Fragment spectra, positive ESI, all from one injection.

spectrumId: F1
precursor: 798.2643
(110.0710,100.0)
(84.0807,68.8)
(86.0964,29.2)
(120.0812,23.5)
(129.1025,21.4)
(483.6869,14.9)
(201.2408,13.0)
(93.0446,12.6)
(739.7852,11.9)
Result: Fragments with one fitting formula: 129.1025 C6H13N2O+, 110.0710 C5H8N3+, 93.0446 C5H5N2+, 86.0964 C5H12N+, 84.0807 C5H10N+. Possible markers: 110.0710 (histidine immonium), 86.0964 (leucine or isoleucine immonium), 84.0807 (lysine or pipecolate immonium). The spectrum may be mixed. It comes off at 17.5 min. Collision energy 50.

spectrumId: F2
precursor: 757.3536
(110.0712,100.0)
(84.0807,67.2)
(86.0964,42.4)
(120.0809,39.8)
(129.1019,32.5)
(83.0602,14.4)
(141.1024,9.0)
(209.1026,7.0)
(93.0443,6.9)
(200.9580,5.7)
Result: Fragments with one fitting formula: 141.1024 C7H13N2O+, 129.1019 C6H13N2O+, 120.0809 C8H10N+, 110.0712 C5H8N3+, 93.0443 C5H5N2+, 86.0964 C5H12N+, 84.0807 C5H10N+, 83.0602 C4H7N2+. Possible markers: 120.0809 (phenylalanine immonium), 110.0712 (histidine immonium), 86.0964 (leucine or isoleucine immonium). Candidate ion formulas, none certain: C31H59N4O13P2+ (100% of fragment height). The spectrum may be mixed. It comes off at 17.5 min. Collision energy 50.

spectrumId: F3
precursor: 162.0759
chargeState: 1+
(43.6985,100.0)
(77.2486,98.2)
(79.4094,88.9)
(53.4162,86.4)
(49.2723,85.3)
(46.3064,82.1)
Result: Composition C6H12NO4+; not identified further. This ion alone may not settle the call. Some main peaks are unassigned, so the spectrum may be mixed. It comes off at 18.0 min. Collision energy 50.

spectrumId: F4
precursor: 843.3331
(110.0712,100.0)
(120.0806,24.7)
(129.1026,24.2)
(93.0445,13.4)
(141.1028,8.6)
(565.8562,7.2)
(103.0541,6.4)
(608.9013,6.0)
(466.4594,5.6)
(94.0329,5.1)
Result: Fragments with one fitting formula: 129.1026 C6H13N2O+, 120.0806 C8H10N+, 110.0712 C5H8N3+, 103.0541 C8H7+, 93.0445 C5H5N2+. Possible markers: 120.0806 (phenylalanine immonium), 110.0712 (histidine immonium). The spectrum may be mixed. It comes off at 17.5 min. Collision energy 50.

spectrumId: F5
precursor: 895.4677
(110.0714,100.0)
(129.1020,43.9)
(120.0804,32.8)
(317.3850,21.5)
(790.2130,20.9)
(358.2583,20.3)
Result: Fragments with one fitting formula: 129.1020 C6H13N2O+, 120.0804 C8H10N+, 110.0714 C5H8N3+. Possible markers: 120.0804 (phenylalanine immonium), 110.0714 (histidine immonium). It comes off at 17.5 min. Collision energy 50.

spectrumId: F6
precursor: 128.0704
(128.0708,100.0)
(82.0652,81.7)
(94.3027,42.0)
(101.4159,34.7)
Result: Ion C6H10NO2+, likely [M+H]+ of C6H9NO2; structure open. A better scan would help confirm this. (p = 0.76). It comes off at 18.8 min. Collision energy 50.
Ranked candidates for C6H9NO2 [M+H]+: 2,3,4,5-tetrahydropyridine-2-carboxylic acid, O=C(O)C1CCCC=N1: 19% | 4-Methylene-proline, C=C1CNC(C(=O)O)C1: 8% | Baikiain, O=C(O)C1CC=CCN1: 3% | none of these: 70%
Assigned peaks: 128.0708 C6H10NO2+ (precursor) | 82.0652 C5H8N+

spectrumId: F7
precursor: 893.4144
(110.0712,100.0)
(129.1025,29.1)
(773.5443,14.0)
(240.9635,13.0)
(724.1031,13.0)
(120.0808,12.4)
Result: Fragments with one fitting formula: 129.1025 C6H13N2O+, 120.0808 C8H10N+, 110.0712 C5H8N3+. Possible markers: 110.0712 (histidine immonium). The spectrum may be mixed. It comes off at 17.5 min. Collision energy 50.

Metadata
Organism: Homo sapiens (uninfected)
Mass spectrometer: Thermo Orbitrap Exploris 240
Sample: dose: 41 µM; health: uninfected; time: 12 h; material: red blood cells; chromatography: HILIC; Atlantis Premier BEH Z-HILIC (100 x 2.1mm, 1.7um)
Data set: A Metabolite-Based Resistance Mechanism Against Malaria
